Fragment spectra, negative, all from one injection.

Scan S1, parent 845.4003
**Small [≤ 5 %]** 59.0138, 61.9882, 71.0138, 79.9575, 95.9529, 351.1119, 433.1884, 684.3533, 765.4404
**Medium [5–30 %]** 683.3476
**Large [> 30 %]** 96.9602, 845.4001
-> Ion formula probably C41H65O16S-. Class: Prenol lipids. Estimated probability 0.66. Collision energy 27.5.
Assigned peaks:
  845.4001: C41H65O16S- (precursor)
  683.3476: C35H55O11S- (C6H10O5 lost)
  351.1119: C14H23O8S-
  96.9602: HO4S-

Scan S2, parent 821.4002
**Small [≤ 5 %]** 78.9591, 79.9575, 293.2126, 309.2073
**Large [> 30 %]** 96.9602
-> Ion formula probably C39H65O16S-. Estimated probability 0.54. Collision energy 27.5.
Assigned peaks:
  293.2126: C18H29O3-
  96.9602: HO4S-

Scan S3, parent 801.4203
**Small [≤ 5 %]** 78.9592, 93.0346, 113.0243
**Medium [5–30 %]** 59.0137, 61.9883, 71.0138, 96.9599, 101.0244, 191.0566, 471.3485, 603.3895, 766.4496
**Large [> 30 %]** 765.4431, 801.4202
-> Ion formula probably C41H66ClO13-. Estimated probability 0.66. Collision energy 27.5.
Assigned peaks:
  801.4202: C41H66ClO13- (precursor)
  765.4431: C41H65O13- (HCl lost)
  603.3895: C29H60ClO10- (C12H6O3 lost)
  471.3485: C30H47O4-
  191.0566: C7H11O6-
  113.0243: C5H5O3-
  101.0244: C4H5O3-
  93.0346: C6H5O-
  78.9592: CClO2-
  71.0138: C3H3O2-
  59.0137: C2H3O2-

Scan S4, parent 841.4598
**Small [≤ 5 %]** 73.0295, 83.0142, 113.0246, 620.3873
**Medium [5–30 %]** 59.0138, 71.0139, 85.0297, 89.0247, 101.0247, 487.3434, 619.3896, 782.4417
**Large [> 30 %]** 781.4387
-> Ion C43H69O16-, likely [M+CH3COO]- of C41H66O14; structure open. Estimated probability 0.74. Collision energy 27.5.
Assigned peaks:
  781.4387: C41H65O14- (C2H4O2 lost)
  487.3434: C30H47O5-
  101.0247: C4H5O3-
  89.0247: C3H5O3-
  85.0297: C4H5O2-
  71.0139: C3H3O2-
  59.0138: C2H3O2-

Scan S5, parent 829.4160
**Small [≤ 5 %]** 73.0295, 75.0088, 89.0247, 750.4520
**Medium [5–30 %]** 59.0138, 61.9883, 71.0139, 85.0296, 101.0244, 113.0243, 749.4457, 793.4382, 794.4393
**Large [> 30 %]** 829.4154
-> Ion formula probably C42H66ClO14-. Estimated probability 0.70. Collision energy 27.5.
Assigned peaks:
  829.4154: C42H66ClO14- (precursor)
  793.4382: C42H65O14- (HCl lost)
  113.0243: C5H5O3-
  101.0244: C4H5O3-
  89.0247: C3H5O3-
  85.0296: C4H5O2-
  75.0088: C2H3O3-
  73.0295: C3H5O2-
  71.0139: C3H3O2-
  59.0138: C2H3O2-

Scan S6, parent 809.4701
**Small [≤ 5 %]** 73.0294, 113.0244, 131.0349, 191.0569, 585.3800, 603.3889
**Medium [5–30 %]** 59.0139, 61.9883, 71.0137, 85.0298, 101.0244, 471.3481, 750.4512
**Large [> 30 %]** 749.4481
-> Tentatively alpha-Hederin, CC1OC(OC2C(OC3CCC4(C)C(CCC5(C)C4CC=C4C6CC(C)(C)CCC6(C(=O)O)CCC45C)C3(C)CO)OCC(O)C2O)C(O)C(O)C1O or a related isomer (C41H66O12, [M+CH3COO]-). Class: Prenol lipids. Estimated probability 0.53. Collision energy 27.5.
Ranked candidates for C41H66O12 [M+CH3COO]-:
  alpha-Hederin, CC1OC(OC2C(OC3CCC4(C)C(CCC5(C)C4CC=C4C6CC(C)(C)CCC6(C(=O)O)CCC45C)C3(C)CO)OCC(O)C2O)C(O)C(O)C1O: 0.53
  Pulchinenoside A, C=C(C)C1CCC2(C(=O)O)CCC3(C)C(CCC4C5(C)CCC(OC6OCC(O)C(O)C6OC6OC(C)C(O)C(O)C6O)C(C)(CO)C5CCC43C)C12: 0.06
  CC1OC(OC2COC(OC3CCC4(C)C(CCC5(C)C4CC=C4C6CC(C)(C)CCC6(C(=O)O)CCC45C)C3(C)CO)C(O)C2O)C(O)C(O)C1O: 0.03
  other: 0.38
Assigned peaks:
  749.4481: C41H65O12- (C2H4O2 lost)
  471.3481: C30H47O4-
  131.0349: C5H7O4-
  101.0244: C4H5O3-
  85.0298: C4H5O2-
  71.0137: C3H3O2-
  59.0139: C2H3O2-

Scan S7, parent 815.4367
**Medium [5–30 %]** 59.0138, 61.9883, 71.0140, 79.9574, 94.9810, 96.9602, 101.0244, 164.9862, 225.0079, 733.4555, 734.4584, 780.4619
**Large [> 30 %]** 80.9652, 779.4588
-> Ion formula probably C42H68ClO13-. Collision energy 27.5.

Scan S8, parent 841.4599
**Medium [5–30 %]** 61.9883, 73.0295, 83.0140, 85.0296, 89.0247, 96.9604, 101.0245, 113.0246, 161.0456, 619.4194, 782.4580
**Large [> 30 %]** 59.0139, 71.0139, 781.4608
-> The ion is C43H69O16-. Estimated probability 0.98. Collision energy 27.5.
Assigned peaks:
  161.0456: C6H9O5-
  113.0246: C5H5O3-
  101.0245: C4H5O3-
  89.0247: C3H5O3-
  85.0296: C4H5O2-
  83.0140: C4H3O2-
  73.0295: C3H5O2-
  71.0139: C3H3O2-
  59.0139: C2H3O2-

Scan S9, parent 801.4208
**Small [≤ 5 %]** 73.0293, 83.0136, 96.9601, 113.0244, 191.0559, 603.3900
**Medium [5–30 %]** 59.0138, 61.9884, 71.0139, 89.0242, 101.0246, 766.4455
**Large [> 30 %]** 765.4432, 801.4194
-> Ion formula probably C41H66ClO13-. Estimated probability 0.66. Collision energy 27.5.
Assigned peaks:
  801.4194: C41H66ClO13- (precursor)
  765.4432: C41H65O13- (HCl lost)
  113.0244: C5H5O3-
  101.0246: C4H5O3-
  89.0242: C3H5O3-
  73.0293: C3H5O2-
  71.0139: C3H3O2-
  59.0138: C2H3O2-

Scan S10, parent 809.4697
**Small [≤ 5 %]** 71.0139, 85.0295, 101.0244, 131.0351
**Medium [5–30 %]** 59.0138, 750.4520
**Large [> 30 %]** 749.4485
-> Tentatively alpha-Hederin, CC1OC(OC2C(OC3CCC4(C)C(CCC5(C)C4CC=C4C6CC(C)(C)CCC6(C(=O)O)CCC45C)C3(C)CO)OCC(O)C2O)C(O)C(O)C1O or a related isomer (C41H66O12, [M+CH3COO]-). Class: Prenol lipids. Estimated probability 0.53. Collision energy 27.5.
Ranked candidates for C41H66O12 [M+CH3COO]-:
  alpha-Hederin, CC1OC(OC2C(OC3CCC4(C)C(CCC5(C)C4CC=C4C6CC(C)(C)CCC6(C(=O)O)CCC45C)C3(C)CO)OCC(O)C2O)C(O)C(O)C1O: 0.53
  Pulchinenoside A, C=C(C)C1CCC2(C(=O)O)CCC3(C)C(CCC4C5(C)CCC(OC6OCC(O)C(O)C6OC6OC(C)C(O)C(O)C6O)C(C)(CO)C5CCC43C)C12: 0.06
  CC1OC(OC2COC(OC3CCC4(C)C(CCC5(C)C4CC=C4C6CC(C)(C)CCC6(C(=O)O)CCC45C)C3(C)CO)C(O)C2O)C(O)C(O)C1O: 0.03
  other: 0.38
Assigned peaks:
  749.4485: C41H65O12- (C2H4O2 lost)
  85.0295: C4H5O2-
  71.0139: C3H3O2-
  59.0138: C2H3O2-

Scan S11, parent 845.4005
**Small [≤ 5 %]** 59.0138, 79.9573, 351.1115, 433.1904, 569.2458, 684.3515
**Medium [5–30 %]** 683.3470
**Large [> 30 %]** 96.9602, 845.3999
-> Ion formula probably C41H65O16S-. Class: Prenol lipids. Estimated probability 0.66. Collision energy 27.5.
Assigned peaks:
  845.3999: C41H65O16S- (precursor)
  683.3470: C35H55O11S- (C6H10O5 lost)
  96.9602: HO4S-

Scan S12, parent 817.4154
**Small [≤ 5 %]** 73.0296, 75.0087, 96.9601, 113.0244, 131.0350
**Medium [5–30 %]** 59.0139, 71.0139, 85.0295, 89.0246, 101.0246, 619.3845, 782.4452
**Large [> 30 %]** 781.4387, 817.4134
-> Ion formula probably C41H66ClO14-. Estimated probability 0.64. Collision energy 27.5.
Assigned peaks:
  817.4134: C41H66ClO14- (precursor)
  782.4452: C41H66O14-•
  781.4387: C41H65O14- (HCl lost)
  619.3845: C29H60ClO11- (C12H6O3 lost)
  131.0350: C5H7O4-
  113.0244: C5H5O3-
  101.0246: C4H5O3-
  89.0246: C3H5O3-
  85.0295: C4H5O2-
  75.0087: C2H3O3-
  71.0139: C3H3O2-
  59.0139: C2H3O2-

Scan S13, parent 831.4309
**Small [≤ 5 %]** 73.0294, 78.9588, 89.0243
**Medium [5–30 %]** 59.0139, 61.9884, 71.0139, 85.0297, 101.0244, 113.0244, 487.3429, 649.3943, 796.4587
**Large [> 30 %]** 795.4544, 831.4299
-> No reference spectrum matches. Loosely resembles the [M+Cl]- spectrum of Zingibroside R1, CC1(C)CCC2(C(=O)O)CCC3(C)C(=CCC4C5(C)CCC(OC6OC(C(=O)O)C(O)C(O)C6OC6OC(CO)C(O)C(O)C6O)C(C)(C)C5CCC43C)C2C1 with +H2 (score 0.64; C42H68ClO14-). No formula scored well. Precursor loses HCl to 795.4544. Low-mass fragments fit 113.0244 C5H5O3-, 101.0244 C4H5O3-, 85.0297 C4H5O2-, 71.0139 C3H3O2-, 59.0139 C2H3O2-. Collision energy 27.5.

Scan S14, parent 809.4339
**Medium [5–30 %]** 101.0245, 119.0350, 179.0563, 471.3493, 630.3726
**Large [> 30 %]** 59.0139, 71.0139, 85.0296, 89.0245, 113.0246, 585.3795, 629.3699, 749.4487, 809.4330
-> Tentatively CC1(C)CCC2(C(=O)O)CCC3(C)C(=CCC4C5(C)CCC(OC6OC(CO)C(O)C(O)C6OC6OC(C(=O)OO)C(O)C(O)C6O)C(C)(C)C5CCC43C)C2C1 or a related isomer (C42H66O15, [M-H]-). Class: Prenol lipids. Estimated probability 0.51. Collision energy 27.5.
Assigned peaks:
  809.4330: C42H65O15- (precursor)
  629.3699: C36H53O9- (C6H12O6 lost)
  585.3795: C35H53O7-
  471.3493: C30H47O4-
  179.0563: C6H11O6-
  119.0350: C4H7O4-
  113.0246: C5H5O3-
  101.0245: C4H5O3-
  89.0245: C3H5O3-
  85.0296: C4H5O2-
  71.0139: C3H3O2-
  59.0139: C2H3O2-

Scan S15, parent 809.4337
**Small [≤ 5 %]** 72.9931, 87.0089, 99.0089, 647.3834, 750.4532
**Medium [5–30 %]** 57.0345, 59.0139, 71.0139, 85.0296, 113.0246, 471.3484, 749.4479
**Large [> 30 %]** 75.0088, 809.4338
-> Tentatively CC1(C)CCC2(C(=O)O)CCC3(C)C(=CCC4C5(C)CCC(OC6OC(CO)C(O)C(O)C6OC6OC(C(=O)OO)C(O)C(O)C6O)C(C)(C)C5CCC43C)C2C1 or a related isomer (C42H66O15, [M-H]-). Class: Prenol lipids. Estimated probability 0.52. Collision energy 27.5.
Assigned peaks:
  809.4338: C42H65O15- (precursor)
  471.3484: C30H47O4-
  113.0246: C5H5O3-
  99.0089: C4H3O3-
  87.0089: C3H3O3-
  85.0296: C4H5O2-
  75.0088: C2H3O3-
  72.9931: C2HO3-
  71.0139: C3H3O2-
  59.0139: C2H3O2-
  57.0345: C3H5O-

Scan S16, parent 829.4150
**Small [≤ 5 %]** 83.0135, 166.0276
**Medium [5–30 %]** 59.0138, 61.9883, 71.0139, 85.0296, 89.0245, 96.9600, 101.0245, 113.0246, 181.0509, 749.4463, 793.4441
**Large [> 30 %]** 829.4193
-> Ion formula probably C42H66ClO14-. Estimated probability 0.83. Collision energy 27.5.
Assigned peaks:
  829.4193: C42H66ClO14- (precursor)
  181.0509: C9H9O4-
  166.0276: C8H6O4-•
  113.0246: C5H5O3-
  101.0245: C4H5O3-
  89.0245: C3H5O3-
  85.0296: C4H5O2-
  83.0135: C4H3O2-
  71.0139: C3H3O2-
  59.0138: C2H3O2-

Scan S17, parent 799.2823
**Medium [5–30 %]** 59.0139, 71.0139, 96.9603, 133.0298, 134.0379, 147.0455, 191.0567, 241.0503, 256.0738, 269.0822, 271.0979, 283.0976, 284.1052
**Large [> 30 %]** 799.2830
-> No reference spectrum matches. No formula scored well. Low-mass fragments fit 71.0139 C3H3O2-, 59.0139 C2H3O2-. Collision energy 27.5.

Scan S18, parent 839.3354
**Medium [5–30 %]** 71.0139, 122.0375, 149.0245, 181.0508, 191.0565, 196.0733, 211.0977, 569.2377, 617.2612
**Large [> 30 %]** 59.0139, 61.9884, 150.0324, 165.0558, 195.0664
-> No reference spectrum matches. No formula scored well. Low-mass fragments fit 149.0245 C8H5O3-, 71.0139 C3H3O2-, 59.0139 C2H3O2-. Collision energy 27.5.

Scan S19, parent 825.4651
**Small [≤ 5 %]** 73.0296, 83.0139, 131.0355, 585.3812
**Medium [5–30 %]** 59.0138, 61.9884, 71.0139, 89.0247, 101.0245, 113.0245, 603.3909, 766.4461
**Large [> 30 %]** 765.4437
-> Ion C43H69O15-, likely [M+CH3COO]- of C41H66O13; structure open. Estimated probability 0.85. Collision energy 27.5.
Assigned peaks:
  765.4437: C41H65O13- (C2H4O2 lost)
  603.3909: C35H55O8-
  113.0245: C5H5O3-
  101.0245: C4H5O3-
  89.0247: C3H5O3-
  71.0139: C3H3O2-
  59.0138: C2H3O2-

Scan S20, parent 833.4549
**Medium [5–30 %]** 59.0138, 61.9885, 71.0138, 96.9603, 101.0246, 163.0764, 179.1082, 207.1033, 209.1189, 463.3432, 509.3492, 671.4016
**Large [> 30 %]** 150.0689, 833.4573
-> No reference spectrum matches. No formula scored well. Precursor loses C6H10O5 to 671.4016, C12H20O10 to 509.3492. Low-mass fragments fit 101.0246 C4H5O3-, 71.0138 C3H3O2-, 59.0138 C2H3O2-. Collision energy 27.5.

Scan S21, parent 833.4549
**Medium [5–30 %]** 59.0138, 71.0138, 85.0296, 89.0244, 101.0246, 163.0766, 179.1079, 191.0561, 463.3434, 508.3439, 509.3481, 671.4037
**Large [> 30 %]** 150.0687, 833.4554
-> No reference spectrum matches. No formula scored well. Precursor loses C6H10O5 to 671.4037. Low-mass fragments fit 101.0246 C4H5O3-, 89.0244 C3H5O3-, 85.0296 C4H5O2-, 71.0138 C3H3O2-, 59.0138 C2H3O2-. Possible markers: 89.0244 (lactate). Collision energy 27.5.

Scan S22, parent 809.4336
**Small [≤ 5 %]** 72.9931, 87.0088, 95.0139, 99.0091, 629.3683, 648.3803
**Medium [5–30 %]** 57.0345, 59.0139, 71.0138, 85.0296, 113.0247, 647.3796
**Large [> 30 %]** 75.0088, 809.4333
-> Tentatively CC1(C)CCC2(C(=O)O)CCC3(C)C(=CCC4C5(C)CCC(OC6OC(CO)C(O)C(O)C6OC6OC(C(=O)OO)C(O)C(O)C6O)C(C)(C)C5CCC43C)C2C1 or a related isomer (C42H66O15, [M-H]-). Class: Prenol lipids. Estimated probability 0.52. Collision energy 27.5.
Assigned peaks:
  809.4333: C42H65O15- (precursor)
  647.3796: C36H55O10- (C6H10O5 lost)
  113.0247: C5H5O3-
  99.0091: C4H3O3-
  95.0139: C5H3O2-
  87.0088: C3H3O3-
  85.0296: C4H5O2-
  75.0088: C2H3O3-
  72.9931: C2HO3-
  71.0138: C3H3O2-
  59.0139: C2H3O2-
  57.0345: C3H5O-

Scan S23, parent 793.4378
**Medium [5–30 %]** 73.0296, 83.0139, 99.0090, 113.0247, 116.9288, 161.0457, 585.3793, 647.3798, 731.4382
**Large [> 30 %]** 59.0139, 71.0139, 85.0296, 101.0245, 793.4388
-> Likely CC1(C)CCC2(C(=O)O)CCC3(C)C(=CCC4C5(C)CCC(OC6OC(C(=O)O)C(O)C(OC7OC(CO)C(O)C(O)C7O)C6O)C(C)(C)C5CCC43C)C2C1 or a close isomer (C42H66O14, [M-H]-). Class: Prenol lipids. Estimated probability 0.82. Collision energy 27.5.
Assigned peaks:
  793.4388: C42H65O14- (precursor)
  731.4382: C41H63O11- (CH2O3 lost)
  647.3798: C36H55O10- (C6H10O4 lost)
  585.3793: C35H53O7-
  161.0457: C6H9O5-
  113.0247: C5H5O3-
  101.0245: C4H5O3-
  99.0090: C4H3O3-
  85.0296: C4H5O2-
  83.0139: C4H3O2-
  73.0296: C3H5O2-
  71.0139: C3H3O2-
  59.0139: C2H3O2-

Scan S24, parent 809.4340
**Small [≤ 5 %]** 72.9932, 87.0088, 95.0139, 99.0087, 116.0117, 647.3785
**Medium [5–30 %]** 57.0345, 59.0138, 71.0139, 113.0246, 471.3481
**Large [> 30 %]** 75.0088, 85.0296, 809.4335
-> Tentatively CC1(C)CCC2(C(=O)O)CCC3(C)C(=CCC4C5(C)CCC(OC6OC(CO)C(O)C(O)C6OC6OC(C(=O)OO)C(O)C(O)C6O)C(C)(C)C5CCC43C)C2C1 or a related isomer (C42H66O15, [M-H]-). Class: Prenol lipids. Estimated probability 0.52. Collision energy 27.5.
Assigned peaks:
  809.4335: C42H65O15- (precursor)
  471.3481: C30H47O4-
  113.0246: C5H5O3-
  99.0087: C4H3O3-
  95.0139: C5H3O2-
  87.0088: C3H3O3-
  85.0296: C4H5O2-
  75.0088: C2H3O3-
  72.9932: C2HO3-
  71.0139: C3H3O2-
  59.0138: C2H3O2-
  57.0345: C3H5O-

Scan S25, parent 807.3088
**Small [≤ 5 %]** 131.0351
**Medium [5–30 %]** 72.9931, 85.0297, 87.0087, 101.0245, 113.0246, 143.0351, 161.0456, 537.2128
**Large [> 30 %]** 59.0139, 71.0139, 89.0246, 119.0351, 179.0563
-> Ion formula probably C39H51O18-. This spectrum alone may not be enough to confirm it. Estimated probability 0.60. Collision energy 27.5.
Assigned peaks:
  537.2128: C30H33O9-
  179.0563: C6H11O6-
  161.0456: C6H9O5-
  143.0351: C6H7O4-
  131.0351: C5H7O4-
  119.0351: C4H7O4-
  113.0246: C5H5O3-
  101.0245: C4H5O3-
  89.0246: C3H5O3-
  87.0087: C3H3O3-
  85.0297: C4H5O2-
  72.9931: C2HO3-
  71.0139: C3H3O2-
  59.0139: C2H3O2-

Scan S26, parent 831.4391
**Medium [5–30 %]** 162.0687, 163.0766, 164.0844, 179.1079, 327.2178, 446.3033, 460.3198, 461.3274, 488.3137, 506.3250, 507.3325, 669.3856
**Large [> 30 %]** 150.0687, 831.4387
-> Ion C41H67O17-, likely [M-H]- of C41H68O17; structure open. Estimated probability 0.80. Collision energy 27.5.
Assigned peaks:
  831.4387: C41H67O17- (precursor)
  669.3856: C35H57O12- (C6H10O5 lost)
  507.3325: C29H47O7-
  506.3250: C29H46O7-•
  461.3274: C28H45O5-
  460.3198: C28H44O5-•
  327.2178: C18H31O5-
  179.1079: C11H15O2-
  164.0844: C10H12O2-•
  163.0766: C10H11O2-
  162.0687: C10H10O2-•
  150.0687: C9H10O2-•

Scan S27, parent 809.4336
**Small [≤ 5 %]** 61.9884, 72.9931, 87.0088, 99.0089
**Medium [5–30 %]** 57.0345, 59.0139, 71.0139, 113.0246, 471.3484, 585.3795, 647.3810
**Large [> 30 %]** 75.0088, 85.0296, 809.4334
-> Tentatively CC1(C)CCC2(C(=O)O)CCC3(C)C(=CCC4C5(C)CCC(OC6OC(CO)C(O)C(O)C6OC6OC(C(=O)OO)C(O)C(O)C6O)C(C)(C)C5CCC43C)C2C1 or a related isomer (C42H66O15, [M-H]-). Class: Prenol lipids. Estimated probability 0.52. Collision energy 27.5.
Assigned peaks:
  809.4334: C42H65O15- (precursor)
  647.3810: C36H55O10- (C6H10O5 lost)
  585.3795: C35H53O7-
  471.3484: C30H47O4-
  113.0246: C5H5O3-
  99.0089: C4H3O3-
  87.0088: C3H3O3-
  85.0296: C4H5O2-
  75.0088: C2H3O3-
  72.9931: C2HO3-
  71.0139: C3H3O2-
  59.0139: C2H3O2-
  57.0345: C3H5O-

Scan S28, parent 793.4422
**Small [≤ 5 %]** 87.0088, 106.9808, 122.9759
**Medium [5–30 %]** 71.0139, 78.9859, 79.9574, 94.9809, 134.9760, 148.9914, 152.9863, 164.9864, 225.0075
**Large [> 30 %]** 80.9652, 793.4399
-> Tentatively the lipid SQDG 30:2;O2 (C39H70O14S, [M-H]-). Estimated probability 0.57. Collision energy 27.5.
Assigned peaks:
  793.4399: C39H69O14S- (precursor)
  225.0075: C6H9O7S-
  164.9864: C4H5O5S-
  152.9863: C3H5O5S-
  148.9914: C4H5O4S-
  134.9760: C3H3O4S-
  122.9759: C2H3O4S-
  106.9808: C2H3O3S-
  94.9809: CH3O3S-
  87.0088: C3H3O3-
  80.9652: HO3S-
  78.9859: CH3O2S-
  71.0139: C3H3O2-

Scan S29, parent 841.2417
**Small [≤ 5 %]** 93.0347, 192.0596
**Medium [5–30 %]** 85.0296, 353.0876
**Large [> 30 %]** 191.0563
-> Ion formula probably C37H45O22-. Estimated probability 0.85. Collision energy 27.5.
Assigned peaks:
  353.0876: C16H17O9-
  191.0563: C7H11O6-
  85.0296: C4H5O2-

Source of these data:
Source given for the study: Ilex latifolia
Instrument: Q Exactive
Data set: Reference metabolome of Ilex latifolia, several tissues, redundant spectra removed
